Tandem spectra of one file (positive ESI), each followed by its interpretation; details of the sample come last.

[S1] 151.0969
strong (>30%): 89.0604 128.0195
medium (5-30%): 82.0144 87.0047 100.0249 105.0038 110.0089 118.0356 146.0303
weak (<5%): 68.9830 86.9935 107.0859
[M+H]+ of C6H14O4, probably Triethylene glycol, OCCOCCOCCO. Much of the strong signal is not assigned to this ion. Elutes at 9.0 min.

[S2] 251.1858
strong (>30%): 59.0500 [C3H7O+] 117.0914 [C6H13O2+]
medium (5-30%): 57.0343 [C3H5O+] 188.1161 234.1208 251.1861 [C12H27O5+ precursor]
weak (<5%): 64.0166 99.0811 175.1330 [C9H19O3+]
Tentatively Tetrapropylene glycol, CC(O)COC(C)COC(C)COC(C)CO or a related isomer (C12H26O5, [M+H]+). Confidence 0.51. Elutes at 9.0 min.
Structure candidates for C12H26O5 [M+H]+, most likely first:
  Tetrapropylene glycol, CC(O)COC(C)COC(C)COC(C)CO: 0.33
  CC(O)COCC(C)OC(C)COCC(C)O: 0.07
  1-[2-[2-(2-hydroxypropoxy)propoxy]propoxy]propan-2-ol, CC(O)COCC(C)OCC(C)OCC(C)O: 0.06
  3-[3-[3-(3-hydroxypropoxy)propoxy]propoxy]propan-1-ol, OCCCOCCCOCCCOCCCO: 0.04
  none of these: 0.50

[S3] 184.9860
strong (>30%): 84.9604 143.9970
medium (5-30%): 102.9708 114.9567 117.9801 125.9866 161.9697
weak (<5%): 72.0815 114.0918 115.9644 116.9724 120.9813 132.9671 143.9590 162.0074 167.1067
Likely inorganic or metal-containing ion. Confidence 0.80. Elutes at 9.1 min.

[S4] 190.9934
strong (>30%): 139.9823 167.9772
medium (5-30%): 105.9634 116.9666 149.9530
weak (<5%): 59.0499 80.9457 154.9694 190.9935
Likely inorganic or metal-containing ion. Confidence 0.80. Elutes at 9.1 min.

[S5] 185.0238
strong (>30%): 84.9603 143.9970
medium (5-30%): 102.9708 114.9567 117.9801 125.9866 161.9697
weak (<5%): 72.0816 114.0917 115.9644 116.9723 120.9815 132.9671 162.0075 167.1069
Likely inorganic or metal-containing ion. Confidence 0.80. Elutes at 9.1 min.

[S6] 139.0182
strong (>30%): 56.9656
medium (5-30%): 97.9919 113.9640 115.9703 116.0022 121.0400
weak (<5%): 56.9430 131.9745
Reads as calcium adduct ion (CaC4H7N2O+). Confidence 0.92. Elutes at 9.1 min.

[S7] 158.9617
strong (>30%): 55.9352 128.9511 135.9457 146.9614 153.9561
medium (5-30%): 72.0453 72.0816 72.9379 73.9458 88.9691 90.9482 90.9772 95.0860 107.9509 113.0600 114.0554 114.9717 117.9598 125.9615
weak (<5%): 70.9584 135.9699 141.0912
Likely inorganic or metal-containing ion. Confidence 0.80. Elutes at 9.2 min.

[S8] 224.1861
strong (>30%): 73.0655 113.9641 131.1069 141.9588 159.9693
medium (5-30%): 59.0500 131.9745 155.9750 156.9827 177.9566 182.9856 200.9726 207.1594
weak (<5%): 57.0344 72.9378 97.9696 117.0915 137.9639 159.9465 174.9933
Ion C10H26NO4+, likely [M+NH4]+ of C10H22O4; structure open. Much of the strong signal is not assigned to this ion. Elutes at 9.2 min.

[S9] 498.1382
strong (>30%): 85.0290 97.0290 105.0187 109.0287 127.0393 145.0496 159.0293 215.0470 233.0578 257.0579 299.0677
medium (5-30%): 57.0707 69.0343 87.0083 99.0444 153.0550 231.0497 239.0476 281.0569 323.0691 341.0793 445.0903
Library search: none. Candidate ion formulas, none certain: C18H29NO13P+ (score 0.52, explains 94%); C23H25NNaO10+ (score 0.23, explains 97%). If C18H29NO13P+: fragment formulas: 445.0903 C18H22O11P+, 341.0793 C15H18O7P+, 323.0691 C15H16O6P+, 299.0677 C13H16O6P+, 257.0579 C11H14O5P+, 239.0476 C11H12O4P+, 233.0578 C9H14O5P+, 231.0497 C9H11O7+, 215.0470 C9H12O4P+, 159.0293 C6H7O5+, 153.0550 C8H9O3+, 145.0496 C6H9O4+, 127.0393 C6H7O3+, 109.0287 C6H5O2+, 105.0187 C3H5O4+, 99.0444 C5H7O2+, 97.0290 C5H5O2+, 87.0083 C3H3O3+, 85.0290 C4H5O2+, 69.0343 C4H5O+, 57.0707 C4H9+. Elutes at 9.4 min.

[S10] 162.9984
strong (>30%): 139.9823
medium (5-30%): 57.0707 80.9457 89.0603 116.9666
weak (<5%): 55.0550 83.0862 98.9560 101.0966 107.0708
Likely inorganic or metal-containing ion. Confidence 0.80. Elutes at 9.4 min.

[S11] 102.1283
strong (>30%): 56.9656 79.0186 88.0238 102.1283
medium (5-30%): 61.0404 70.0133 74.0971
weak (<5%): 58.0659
Ion formula probably C6H16N+. The call may need more than this one scan. Much of the strong signal is not assigned to this ion. Elutes at 9.5 min.

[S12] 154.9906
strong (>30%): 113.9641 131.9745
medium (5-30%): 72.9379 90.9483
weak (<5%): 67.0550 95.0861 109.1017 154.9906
Likely inorganic or metal-containing ion. Confidence 0.80. Elutes at 9.5 min.

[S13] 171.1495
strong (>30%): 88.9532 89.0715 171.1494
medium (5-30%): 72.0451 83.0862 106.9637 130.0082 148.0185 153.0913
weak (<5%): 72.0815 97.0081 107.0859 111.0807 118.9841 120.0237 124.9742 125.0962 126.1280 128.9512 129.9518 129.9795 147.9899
Composition C9H19N2O+; not identified further. Elutes at 9.5 min.

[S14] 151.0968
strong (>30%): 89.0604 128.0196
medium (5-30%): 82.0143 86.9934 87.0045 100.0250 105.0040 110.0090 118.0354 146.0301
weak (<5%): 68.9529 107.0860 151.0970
[M+H]+ of C6H14O4, probably Triethylene glycol, OCCOCCOCCO. Much of the strong signal is not assigned to this ion. Elutes at 9.6 min.

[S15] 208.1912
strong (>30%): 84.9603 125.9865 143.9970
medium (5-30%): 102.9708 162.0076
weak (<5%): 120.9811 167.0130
Ion formula probably C10H26NO3+. The call may need more than this one scan. Much of the strong signal is not assigned to this ion. Elutes at 9.6 min.

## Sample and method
Species: Piper sarmentosum
MS platform: Q Exactive
Material: stem
Project: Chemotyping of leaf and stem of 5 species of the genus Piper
